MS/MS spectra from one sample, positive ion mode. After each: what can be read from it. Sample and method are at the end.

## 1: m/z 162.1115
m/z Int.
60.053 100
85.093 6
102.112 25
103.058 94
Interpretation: Best ion formula, uncertain: C7H16NO3+. A better scan would help confirm this. Some main peaks are unassigned, so the spectrum may be mixed. Elutes at 134 s.

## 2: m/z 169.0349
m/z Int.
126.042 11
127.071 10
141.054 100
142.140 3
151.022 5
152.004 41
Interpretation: Best ion formula, uncertain: C5H5N4O3+. A better scan would help confirm this. Some main peaks are unassigned, so the spectrum may be mixed. Elutes at 173 s.

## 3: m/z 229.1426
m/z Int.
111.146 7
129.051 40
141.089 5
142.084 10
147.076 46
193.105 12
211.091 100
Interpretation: Best ion formula, uncertain: C12H21O4+. A better scan would help confirm this. Some main peaks are unassigned, so the spectrum may be mixed. Elutes at 340 s.

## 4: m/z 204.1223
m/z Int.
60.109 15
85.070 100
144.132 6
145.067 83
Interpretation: Ion formula C9H18NO4+; adduct and structure open. A better scan would help confirm this. Some main peaks are unassigned, so the spectrum may be mixed. Elutes at 138 s.

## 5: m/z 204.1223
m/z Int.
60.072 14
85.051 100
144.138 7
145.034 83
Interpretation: Best ion formula, uncertain: C9H18NO4+. A better scan would help confirm this. Confidence 0.89. Elutes at 141 s.

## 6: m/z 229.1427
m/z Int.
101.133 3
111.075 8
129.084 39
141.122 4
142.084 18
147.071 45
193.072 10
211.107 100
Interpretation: Best ion formula, uncertain: C12H21O4+. A better scan would help confirm this. Some main peaks are unassigned, so the spectrum may be mixed. Elutes at 310 s.

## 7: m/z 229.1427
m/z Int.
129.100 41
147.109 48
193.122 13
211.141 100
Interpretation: Best ion formula, uncertain: C12H21O4+. A better scan would help confirm this. Some main peaks are unassigned, so the spectrum may be mixed. Elutes at 438 s.

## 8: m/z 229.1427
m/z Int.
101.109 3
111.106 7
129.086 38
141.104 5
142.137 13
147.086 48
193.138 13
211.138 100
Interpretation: Ion C12H21O4+, likely [M+H]+ of C12H20O4; structure open. Some main peaks are unassigned, so the spectrum may be mixed. Elutes at 281 s.

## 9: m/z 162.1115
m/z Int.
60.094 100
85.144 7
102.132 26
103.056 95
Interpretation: Best ion formula, uncertain: C7H16NO3+. A better scan would help confirm this. Some main peaks are unassigned, so the spectrum may be mixed. Elutes at 121 s.

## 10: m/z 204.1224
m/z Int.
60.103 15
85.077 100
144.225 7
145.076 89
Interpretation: Ion formula C9H18NO4+; adduct and structure open. A better scan would help confirm this. Some main peaks are unassigned, so the spectrum may be mixed. Elutes at 141 s.

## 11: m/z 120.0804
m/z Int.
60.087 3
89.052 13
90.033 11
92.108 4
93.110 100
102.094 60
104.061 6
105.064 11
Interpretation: Ion formula C8H10N+; adduct and structure open. A better scan would help confirm this. Some main peaks are unassigned, so the spectrum may be mixed. Elutes at 473 s.

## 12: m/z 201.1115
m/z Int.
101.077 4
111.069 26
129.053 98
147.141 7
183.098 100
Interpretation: Best ion formula, uncertain: C10H17O4+. A better scan would help confirm this. Some main peaks are unassigned, so the spectrum may be mixed. Elutes at 408 s.

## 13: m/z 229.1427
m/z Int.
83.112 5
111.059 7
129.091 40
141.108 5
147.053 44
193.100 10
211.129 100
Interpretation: Best ion formula, uncertain: C12H21O4+. A better scan would help confirm this. Elutes at 407 s.

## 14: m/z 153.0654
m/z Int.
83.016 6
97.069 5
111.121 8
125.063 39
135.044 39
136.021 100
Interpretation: Ion formula C7H9N2O2+; adduct and structure open. A better scan would help confirm this. Some main peaks are unassigned, so the spectrum may be mixed. Elutes at 461 s.

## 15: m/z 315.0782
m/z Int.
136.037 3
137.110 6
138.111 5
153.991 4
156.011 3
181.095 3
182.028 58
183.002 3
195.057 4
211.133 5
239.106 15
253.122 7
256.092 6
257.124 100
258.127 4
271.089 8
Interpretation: Best ion formula, uncertain: C10H16N2NaO8+. A better scan would help confirm this. Some main peaks are unassigned, so the spectrum may be mixed. Elutes at 122 s.

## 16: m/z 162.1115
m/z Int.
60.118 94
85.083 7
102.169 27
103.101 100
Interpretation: Best ion formula, uncertain: C7H16NO3+. A better scan would help confirm this. Some main peaks are unassigned, so the spectrum may be mixed. Elutes at 124 s.

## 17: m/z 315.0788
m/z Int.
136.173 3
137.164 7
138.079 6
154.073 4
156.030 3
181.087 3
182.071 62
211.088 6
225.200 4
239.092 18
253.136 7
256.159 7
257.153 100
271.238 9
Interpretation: Best ion formula, uncertain: C10H16N2NaO8+. A better scan would help confirm this. Some main peaks are unassigned, so the spectrum may be mixed. Elutes at 240 s.

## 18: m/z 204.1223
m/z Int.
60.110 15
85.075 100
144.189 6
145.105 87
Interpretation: Ion formula C9H18NO4+; adduct and structure open. A better scan would help confirm this. Some main peaks are unassigned, so the spectrum may be mixed. Elutes at 140 s.

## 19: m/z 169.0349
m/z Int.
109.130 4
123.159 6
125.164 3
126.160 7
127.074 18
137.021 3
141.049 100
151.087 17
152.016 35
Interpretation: Best ion formula, uncertain: C5H5N4O3+. A better scan would help confirm this. Some main peaks are unassigned, so the spectrum may be mixed. Elutes at 221 s.

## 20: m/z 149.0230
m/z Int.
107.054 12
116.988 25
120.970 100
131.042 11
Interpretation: Best ion formula, uncertain: C8H5O3+. A better scan would help confirm this. Some main peaks are unassigned, so the spectrum may be mixed. Elutes at 468 s.

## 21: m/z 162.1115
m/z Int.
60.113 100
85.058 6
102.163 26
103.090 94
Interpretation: Best ion formula, uncertain: C7H16NO3+. A better scan would help confirm this. Some main peaks are unassigned, so the spectrum may be mixed. Elutes at 130 s.

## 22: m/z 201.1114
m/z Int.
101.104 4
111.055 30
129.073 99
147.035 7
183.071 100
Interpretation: Best ion formula, uncertain: C10H17O4+. A better scan would help confirm this. Some main peaks are unassigned, so the spectrum may be mixed. Elutes at 310 s.

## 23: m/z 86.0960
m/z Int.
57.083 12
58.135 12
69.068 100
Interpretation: Ion formula C5H12N+; adduct and structure open. A better scan would help confirm this. Elutes at 298 s.

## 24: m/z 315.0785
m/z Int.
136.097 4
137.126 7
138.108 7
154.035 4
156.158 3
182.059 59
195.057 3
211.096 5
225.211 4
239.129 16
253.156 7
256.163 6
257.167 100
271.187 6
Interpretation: Best ion formula, uncertain: C10H16N2NaO8+. A better scan would help confirm this. Some main peaks are unassigned, so the spectrum may be mixed. Elutes at 152 s.

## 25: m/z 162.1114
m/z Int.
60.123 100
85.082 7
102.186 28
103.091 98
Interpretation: Best ion formula, uncertain: C7H16NO3+. A better scan would help confirm this. Some main peaks are unassigned, so the spectrum may be mixed. Elutes at 122 s.

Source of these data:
Source: Homo sapiens
Instrument: LTQ Orbitrap Velos (Thermo Scientific)
Study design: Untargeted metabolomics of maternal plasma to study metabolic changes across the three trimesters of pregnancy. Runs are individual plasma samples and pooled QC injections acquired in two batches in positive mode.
Sample: material: maternal plasma
Data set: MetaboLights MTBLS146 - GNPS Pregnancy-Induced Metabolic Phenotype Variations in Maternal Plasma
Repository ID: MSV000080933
